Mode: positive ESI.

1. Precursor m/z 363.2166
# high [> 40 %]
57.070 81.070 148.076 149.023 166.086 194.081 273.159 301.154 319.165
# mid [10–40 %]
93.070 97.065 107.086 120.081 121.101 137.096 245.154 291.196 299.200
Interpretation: Losses from the precursor: CH2O2 + H2O to 299.200. Low-mass fragments fit 121.101 C9H13+, 120.081 C8H10N+, 107.086 C8H11+, 93.070 C7H9+, 81.070 C6H9+, 57.070 C4H9+. Commonly read as 120.081 (phenylalanine immonium), though other structures fit. No confident formula. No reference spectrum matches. Retention 3.0 min.

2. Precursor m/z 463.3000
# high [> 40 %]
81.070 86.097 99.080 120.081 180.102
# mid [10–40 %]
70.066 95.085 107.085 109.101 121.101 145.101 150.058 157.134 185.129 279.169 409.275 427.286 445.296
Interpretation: Low-mass fragments fit 145.101 C11H13+, 121.101 C9H13+, 120.081 C8H10N+, 109.101 C8H13+, 107.085 C8H11+, 95.085 C7H11+, 86.097 C5H12N+, 81.070 C6H9+, 70.066 C4H8N+. Commonly read as 120.081 (phenylalanine immonium), 86.097 (leucine or isoleucine immonium), 70.066 (proline immonium), though other structures fit. Candidate ion formulas, none certain: C26H43N2O3S+ (score 0.10, explains 86%). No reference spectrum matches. Retention 3.0 min.

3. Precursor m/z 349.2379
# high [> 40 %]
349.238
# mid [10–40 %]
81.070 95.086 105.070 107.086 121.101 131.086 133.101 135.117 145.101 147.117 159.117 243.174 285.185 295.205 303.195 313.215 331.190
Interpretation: [M+H]+ of C21H32O4; a weak lead is Alfadolone, CC12CC(=O)C3C(CCC4CC(O)CCC43C)C1CCC2C(=O)CO or something close to it. (p = 0.64). Retention 3.0 min.
Ranked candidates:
Alfadolone, CC12CC(=O)C3C(CCC4CC(O)CCC43C)C1CCC2C(=O)CO as [M+H]+ (0.46)
CC(=O)C1CCC2C3CCC4CC(O)C(O)CC4(C)C3C(=O)CC12C as [M+H]+ (0.07)
CC(=O)C1(O)CCC2C3CCC4CC(O)CCC4(C)C3C(=O)CC21C as [M+H]+ (0.06)
CC12CCC(O)CC1CCC1C2C(O)CC2(C)C1CCC2(O)C(=O)CO as [M+H-H2O]+ (0.06)
not listed (0.35)
Peak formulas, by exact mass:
81.070: C6H9+
95.086: C7H11+
105.070: C8H9+
107.086: C8H11+
121.101: C9H13+
131.086: C10H11+
133.101: C10H13+
135.117: C10H15+
145.101: C11H13+
147.117: C11H15+
159.117: C12H15+
243.174: C17H23O+
285.185: C19H25O2+ (C2H8O2 lost)
295.205: C21H27O+ (3 H2O lost)
303.195: C19H27O3+ (C2H6O lost)
313.215: C21H29O2+ (2 H2O lost)
349.238: precursor

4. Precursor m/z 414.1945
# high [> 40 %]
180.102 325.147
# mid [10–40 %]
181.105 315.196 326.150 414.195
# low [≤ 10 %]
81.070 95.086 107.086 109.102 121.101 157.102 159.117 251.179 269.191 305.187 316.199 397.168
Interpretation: Low-mass fragments fit 159.117 C12H15+, 157.102 C12H13+, 121.101 C9H13+, 109.102 C8H13+, 107.086 C8H11+, 95.086 C7H11+, 81.070 C6H9+. No confident formula. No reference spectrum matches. Retention 3.0 min.

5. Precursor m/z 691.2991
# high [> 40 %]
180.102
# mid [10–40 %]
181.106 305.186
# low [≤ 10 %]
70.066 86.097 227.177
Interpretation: Low-mass fragments fit 86.097 C5H12N+. Candidate ion formulas, none certain: C37H47N4O5S2+ (score 0.26, explains 100%). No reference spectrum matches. Retention 3.0 min.

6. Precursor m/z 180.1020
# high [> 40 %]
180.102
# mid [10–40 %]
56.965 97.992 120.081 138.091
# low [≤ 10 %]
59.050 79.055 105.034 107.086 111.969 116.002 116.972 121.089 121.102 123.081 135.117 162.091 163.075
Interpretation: Ion formula C10H14NO2+; adduct and structure open. (p = 0.99). Retention 3.0 min.
Peak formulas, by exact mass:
59.050: C3H7O+
79.055: C6H7+
105.034: C7H5O+ (C3H9NO lost)
107.086: C8H11+ (C2H3NO2 lost)
120.081: C8H10N+ (C2H4O2 lost)
121.089: C8H11N+•
121.102: C9H13+ (CHNO2 lost)
123.081: C8H11O+ (C2H3NO lost)
138.091: C8H12NO+ (C2H2O lost)
162.091: C10H12NO+ (H2O lost)
163.075: C10H11O2+ (NH3 lost)
180.102: precursor

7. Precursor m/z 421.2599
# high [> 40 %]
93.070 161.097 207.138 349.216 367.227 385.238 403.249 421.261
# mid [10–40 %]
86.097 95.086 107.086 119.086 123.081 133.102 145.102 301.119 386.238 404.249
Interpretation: Losses from the precursor: H2O to 403.249, 2 H2O to 385.238, 3 H2O to 367.227. Low-mass fragments fit 145.102 C11H13+, 133.102 C10H13+, 123.081 C8H11O+, 119.086 C9H11+, 107.086 C8H11+, 95.086 C7H11+, 93.070 C7H9+, 86.097 C5H12N+. Commonly read as 86.097 (leucine or isoleucine immonium), though other structures fit. Candidate ion formulas, none certain: C25H33N4O2+ (score 0.35, explains 83%). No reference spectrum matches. Retention 3.0 min.

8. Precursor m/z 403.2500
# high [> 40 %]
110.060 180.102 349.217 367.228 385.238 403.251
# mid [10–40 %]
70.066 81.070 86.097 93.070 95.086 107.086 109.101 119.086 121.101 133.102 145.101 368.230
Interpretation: Losses from the precursor: H2O to 385.238, 2 H2O to 367.228, 3 H2O to 349.217. Low-mass fragments fit 145.101 C11H13+, 133.102 C10H13+, 121.101 C9H13+, 119.086 C9H11+, 109.101 C8H13+, 107.086 C8H11+, 95.086 C7H11+, 93.070 C7H9+, 86.097 C5H12N+, 81.070 C6H9+, 70.066 C4H8N+. Commonly read as 86.097 (leucine or isoleucine immonium), 70.066 (proline immonium), though other structures fit. No confident formula. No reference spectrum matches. Retention 3.1 min.

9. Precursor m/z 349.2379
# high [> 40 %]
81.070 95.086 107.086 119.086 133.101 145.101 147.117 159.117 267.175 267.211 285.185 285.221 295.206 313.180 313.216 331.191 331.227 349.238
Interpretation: C21H33O4+; most likely C21H32O4 as [M+H]+. No structure assigned. (p = 0.82). Retention 3.1 min.
Ranked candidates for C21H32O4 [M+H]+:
Alfadolone, CC12CC(=O)C3C(CCC4CC(O)CCC43C)C1CCC2C(=O)CO (0.18)
CC1(O)OC2OC3CC24C(CCC14)C1CCC2CC(O)CCC2(C)C31 (0.05)
CC1CC2C3CCC4CC(O)CCC4(C)C3C(=O)CC2(C)C1C(=O)O (0.05)
CC(=O)C1(O)CCC2C3CCC4CC(O)CCC4(C)C3C(=O)CC21C (0.05)
CC12CC(=O)C3C(CCC4CC(O)CCC43C)C1CCC2CC(=O)O (0.04)
not listed (0.63)
Peak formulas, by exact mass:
81.070: C6H9+
95.086: C7H11+
107.086: C8H11+
119.086: C9H11+
133.101: C10H13+
145.101: C11H13+
147.117: C11H15+
159.117: C12H15+
267.175: C19H23O+ (C2H10O3 lost)
267.211: C20H27+ (CH6O4 lost)
285.185: C19H25O2+ (C2H8O2 lost)
285.221: C20H29O+ (CH2O2 + H2O lost)
295.206: C21H27O+ (3 H2O lost)
313.216: C21H29O2+ (2 H2O lost)
331.227: C21H31O3+ (H2O lost)
349.238: precursor

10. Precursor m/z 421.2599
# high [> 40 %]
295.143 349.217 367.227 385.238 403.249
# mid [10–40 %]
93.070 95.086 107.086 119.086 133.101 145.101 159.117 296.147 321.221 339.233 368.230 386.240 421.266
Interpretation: C24H37O6+; most likely C24H36O6 as [M+H]+. No structure assigned. A better scan would help confirm this. (p = 0.71). Retention 3.2 min.
Peak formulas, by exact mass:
93.070: C7H9+
95.086: C7H11+
107.086: C8H11+
119.086: C9H11+
133.101: C10H13+
145.101: C11H13+
159.117: C12H15+
321.221: C23H29O+
339.233: C23H31O2+ (CH6O4 lost)
349.217: C24H29O2+ (H8O4 lost)
367.227: C24H31O3+ (3 H2O lost)
385.238: C24H33O4+ (2 H2O lost)
403.249: C24H35O5+ (H2O lost)

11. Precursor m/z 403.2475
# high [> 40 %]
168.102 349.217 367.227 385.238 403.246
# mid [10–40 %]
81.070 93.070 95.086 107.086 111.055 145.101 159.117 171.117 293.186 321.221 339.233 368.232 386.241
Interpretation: C24H35O5+; most likely C24H34O5 as [M+H]+. No structure assigned. Likely class: Steroids and steroid derivatives. (p = 0.86). Retention 3.2 min.
Ranked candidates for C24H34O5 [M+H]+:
Dehydrocholic acid, CC(CCC(=O)O)C1CCC2C3C(=O)CC4CC(=O)CCC4(C)C3CC(=O)C12C (0.28)
CC(CCC(=O)O)C1CCC2C3CC(=O)C4CC(=O)CCC4(C)C3CC(=O)C12C (0.09)
3,12,15-Trioxo-5beta-cholan-24-oic Acid, CC(CCC(=O)O)C1CC(=O)C2C3CCC4CC(=O)CCC4(C)C3CC(=O)C12C (0.09)
CC12CCC(O)(C=O)CC1CCC1C2CCC2(C)C(C3=CC(=O)OC3)CCC12O (0.04)
not listed (0.50)
Peak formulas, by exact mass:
81.070: C6H9+
93.070: C7H9+
95.086: C7H11+
107.086: C8H11+
145.101: C11H13+
159.117: C12H15+
171.117: C13H15+
321.221: C23H29O+ (CH6O4 lost)
339.233: C23H31O2+ (CH2O2 + H2O lost)
349.217: C24H29O2+ (3 H2O lost)
367.227: C24H31O3+ (2 H2O lost)
385.238: C24H33O4+ (H2O lost)
403.246: precursor

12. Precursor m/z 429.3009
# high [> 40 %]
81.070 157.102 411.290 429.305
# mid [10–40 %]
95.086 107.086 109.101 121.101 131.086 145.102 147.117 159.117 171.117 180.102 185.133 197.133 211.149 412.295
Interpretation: Losses from the precursor: H2O to 411.290. Low-mass fragments fit 171.117 C13H15+, 159.117 C12H15+, 157.102 C12H13+, 147.117 C11H15+, 145.102 C11H13+, 131.086 C10H11+, 121.101 C9H13+, 109.101 C8H13+, 107.086 C8H11+, 95.086 C7H11+, 81.070 C6H9+. No confident formula. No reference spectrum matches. Retention 3.4 min.

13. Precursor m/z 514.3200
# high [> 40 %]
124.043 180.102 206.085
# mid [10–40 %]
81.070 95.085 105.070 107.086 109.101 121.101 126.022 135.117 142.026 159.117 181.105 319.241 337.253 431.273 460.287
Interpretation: [M+H]+ of C27H47NO6S; a weak lead is CC(CCC(=O)NCCS(C)(=O)=O)C1CCC2C3C(O)CC4CC(O)CCC4(C)C3CC(O)C12C or something close to it. Likely class: Steroids and steroid derivatives. (p = 0.51). Retention 3.4 min.
Ranked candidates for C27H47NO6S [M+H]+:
CC(CCC(=O)NCCS(C)(=O)=O)C1CCC2C3C(O)CC4CC(O)CCC4(C)C3CC(O)C12C (0.25)
CC(CCC(=O)NCCS(C)(=O)=O)C1CCC2C3C(O)C(O)C4CC(O)CCC4(C)C3CCC12C (in silico) (0.06)
not listed (0.69)
Peak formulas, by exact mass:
81.070: C6H9+
95.085: C7H11+
105.070: C8H9+
107.086: C8H11+
109.101: C8H13+
121.101: C9H13+
124.043: C3H10NO2S+
126.022: C2H8NO3S+
135.117: C10H15+
142.026: C6H6O4+•
159.117: C12H15+
180.102: C10H14NO2+
206.085: C8H16NO3S+
319.241: C24H31+
337.253: C24H33O+
460.287: C27H42NO3S+ (3 H2O lost)

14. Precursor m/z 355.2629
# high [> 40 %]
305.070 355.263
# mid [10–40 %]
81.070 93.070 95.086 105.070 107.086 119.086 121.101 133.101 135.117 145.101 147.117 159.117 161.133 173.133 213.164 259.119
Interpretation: Tentative composition C24H35O2+. (p = 0.76). Retention 3.5 min.
Peak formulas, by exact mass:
81.070: C6H9+
93.070: C7H9+
95.086: C7H11+
105.070: C8H9+
107.086: C8H11+
119.086: C9H11+
121.101: C9H13+
133.101: C10H13+
135.117: C10H15+
145.101: C11H13+
147.117: C11H15+
159.117: C12H15+
161.133: C12H17+
173.133: C13H17+
213.164: C16H21+
355.263: precursor

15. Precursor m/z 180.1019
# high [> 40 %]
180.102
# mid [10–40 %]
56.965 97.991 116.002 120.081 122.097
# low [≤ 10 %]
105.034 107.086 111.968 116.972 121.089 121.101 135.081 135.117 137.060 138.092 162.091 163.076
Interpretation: C10H14NO2+; most likely C10H13NO2 as [M+H]+. No structure assigned. Retention 3.5 min.

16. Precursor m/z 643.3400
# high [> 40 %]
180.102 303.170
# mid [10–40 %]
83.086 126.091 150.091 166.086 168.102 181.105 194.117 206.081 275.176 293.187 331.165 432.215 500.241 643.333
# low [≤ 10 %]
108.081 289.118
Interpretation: Low-mass fragments fit 108.081 C7H10N+, 83.086 C6H11+. No confident formula. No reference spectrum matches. Retention 3.7 min.

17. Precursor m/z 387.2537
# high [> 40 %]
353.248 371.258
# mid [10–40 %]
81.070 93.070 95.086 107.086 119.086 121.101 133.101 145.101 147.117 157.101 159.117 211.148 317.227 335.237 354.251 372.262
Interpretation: Ion formula C24H35O4+; adduct and structure open. Likely class: Steroids and steroid derivatives. (p = 0.98). Retention 3.8 min.
Peak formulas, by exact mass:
81.070: C6H9+
93.070: C7H9+
95.086: C7H11+
107.086: C8H11+
119.086: C9H11+
121.101: C9H13+
133.101: C10H13+
145.101: C11H13+
147.117: C11H15+
157.101: C12H13+
159.117: C12H15+
211.148: C16H19+

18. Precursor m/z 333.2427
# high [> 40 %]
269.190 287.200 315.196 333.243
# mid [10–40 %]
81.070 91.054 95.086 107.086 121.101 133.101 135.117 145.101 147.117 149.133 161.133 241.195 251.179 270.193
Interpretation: C21H33O3+; most likely C21H32O3 as [M+H]+. No structure assigned. Likely class: Steroids and steroid derivatives. (p = 0.72). Retention 3.8 min.
Ranked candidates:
Alfaxalone, CC(=O)C1CCC2C3CCC4CC(O)CCC4(C)C3C(=O)CC12C as [M+H]+ (0.27)
CC(=O)C1=CC(O)C2C3CCC4CC(O)CCC4(C)C3CCC12C as [M+H]+ (0.10)
CC12CCC3C(CCC4CC(O)CCC43C)C1CC=C2C(=O)CO as [M+H]+ (in silico) (0.06)
Tetrahydrodeoxycortisol, CC12CCC(O)CC1CCC1C2CCC2(C)C1CCC2(O)C(=O)CO as [M+H-H2O]+ (0.06)
not listed (0.51)
Peak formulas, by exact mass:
81.070: C6H9+
91.054: C7H7+
95.086: C7H11+
107.086: C8H11+
121.101: C9H13+
133.101: C10H13+
135.117: C10H15+
145.101: C11H13+
147.117: C11H15+
149.133: C11H17+
161.133: C12H17+
241.195: C18H25+ (C3H8O3 lost)
251.179: C19H23+ (C2H10O3 lost)
269.190: C19H25O+ (C2H8O2 lost)
287.200: C19H27O2+ (C2H6O lost)
333.243: precursor

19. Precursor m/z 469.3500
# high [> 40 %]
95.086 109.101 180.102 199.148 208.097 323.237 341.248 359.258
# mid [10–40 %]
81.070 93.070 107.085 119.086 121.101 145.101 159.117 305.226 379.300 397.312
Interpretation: C27H49O6+; most likely C27H48O6 as [M+H]+. No structure assigned. A better scan would help confirm this. (p = 0.76). Retention 3.8 min.
Peak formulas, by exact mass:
81.070: C6H9+
93.070: C7H9+
95.086: C7H11+
107.085: C8H11+
109.101: C8H13+
119.086: C9H11+
121.101: C9H13+
145.101: C11H13+
159.117: C12H15+
199.148: C15H19+
379.300: C27H39O+ (H10O5 lost)
397.312: C27H41O2+ (H8O4 lost)

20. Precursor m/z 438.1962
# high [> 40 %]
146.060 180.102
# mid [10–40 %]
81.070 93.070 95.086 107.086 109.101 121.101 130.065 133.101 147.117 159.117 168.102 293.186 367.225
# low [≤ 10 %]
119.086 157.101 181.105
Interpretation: Ion formula C18H32NO11+; adduct and structure open. Likely class: Carboxylic acids and derivatives. A better scan would help confirm this. (p = 0.90). Retention 3.8 min.
Peak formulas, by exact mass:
81.070: C6H9+
93.070: C7H9+
95.086: C7H11+
107.086: C8H11+
109.101: C8H13+
119.086: C9H11+
121.101: C9H13+
133.101: C10H13+
147.117: C11H15+
157.101: C12H13+
159.117: C12H15+
168.102: C9H14NO2+
180.102: C10H14NO2+

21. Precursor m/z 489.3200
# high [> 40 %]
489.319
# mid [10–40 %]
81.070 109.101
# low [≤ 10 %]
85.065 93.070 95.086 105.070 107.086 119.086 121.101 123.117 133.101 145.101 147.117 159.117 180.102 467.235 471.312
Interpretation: C27H46NaO6+; most likely C27H46O6 as [M+Na]+. No structure assigned. (p = 0.76). Retention 3.8 min.
Peak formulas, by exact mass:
81.070: C6H9+
85.065: C5H9O+
93.070: C7H9+
95.086: C7H11+
105.070: C8H9+
107.086: C8H11+
109.101: C8H13+
119.086: C9H11+
121.101: C9H13+
123.117: C9H15+
133.101: C10H13+
145.101: C11H13+
147.117: C11H15+
159.117: C12H15+
489.319: precursor

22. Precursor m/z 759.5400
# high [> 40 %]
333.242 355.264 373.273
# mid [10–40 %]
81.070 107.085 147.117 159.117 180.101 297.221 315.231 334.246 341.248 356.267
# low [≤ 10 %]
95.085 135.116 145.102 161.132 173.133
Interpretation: Low-mass fragments fit 173.133 C13H17+, 161.132 C12H17+, 159.117 C12H15+, 147.117 C11H15+, 145.102 C11H13+, 135.116 C10H15+, 107.085 C8H11+, 95.085 C7H11+, 81.070 C6H9+. No confident formula. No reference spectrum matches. Retention 3.9 min.

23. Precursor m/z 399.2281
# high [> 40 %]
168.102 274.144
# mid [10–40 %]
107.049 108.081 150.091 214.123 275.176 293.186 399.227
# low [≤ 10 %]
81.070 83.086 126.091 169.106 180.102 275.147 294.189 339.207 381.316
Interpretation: C23H31N2O4+; most likely C23H30N2O4 as [M+H]+. No structure assigned. (p = 0.83). Retention 3.9 min.
Peak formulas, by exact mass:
81.070: C6H9+
83.086: C6H11+
107.049: C7H7O+
108.081: C7H10N+
126.091: C7H12NO+
150.091: C9H12NO+
168.102: C9H14NO2+
180.102: C10H14NO2+
214.123: C14H16NO+
274.144: C16H20NO3+
275.176: C16H23N2O2+
293.186: C16H25N2O3+
339.207: C21H27N2O2+ (C2H4O2 lost)
399.227: precursor

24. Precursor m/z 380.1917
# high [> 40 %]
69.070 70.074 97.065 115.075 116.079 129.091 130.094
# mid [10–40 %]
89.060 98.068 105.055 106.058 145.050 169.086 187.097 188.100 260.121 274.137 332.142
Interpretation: Tentative composition C16H30NO9+. (p = 0.53). Retention 4.0 min.
Peak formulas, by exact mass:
69.070: C5H9+
89.060: C4H9O2+
97.065: C6H9O+
105.055: C4H9O3+
115.075: C6H11O2+
129.091: C7H13O2+
145.050: C6H9O4+
169.086: C9H13O3+
187.097: C9H15O4+

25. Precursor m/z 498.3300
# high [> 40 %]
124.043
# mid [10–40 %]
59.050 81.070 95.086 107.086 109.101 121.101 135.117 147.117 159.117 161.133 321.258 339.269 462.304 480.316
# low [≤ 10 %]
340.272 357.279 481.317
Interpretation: Low-mass fragments fit 161.133 C12H17+, 159.117 C12H15+, 147.117 C11H15+, 135.117 C10H15+, 121.101 C9H13+, 109.101 C8H13+, 107.086 C8H11+, 95.086 C7H11+, 81.070 C6H9+, 59.050 C3H7O+. No confident formula. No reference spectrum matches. Retention 4.1 min.

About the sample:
Species: Rattus norvegicus
Instrument: Q Exactive
Study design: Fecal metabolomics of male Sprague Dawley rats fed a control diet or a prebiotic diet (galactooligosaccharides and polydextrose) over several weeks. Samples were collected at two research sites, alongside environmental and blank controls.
Sample: material: feces
Project: ONR RatStudy
MassIVE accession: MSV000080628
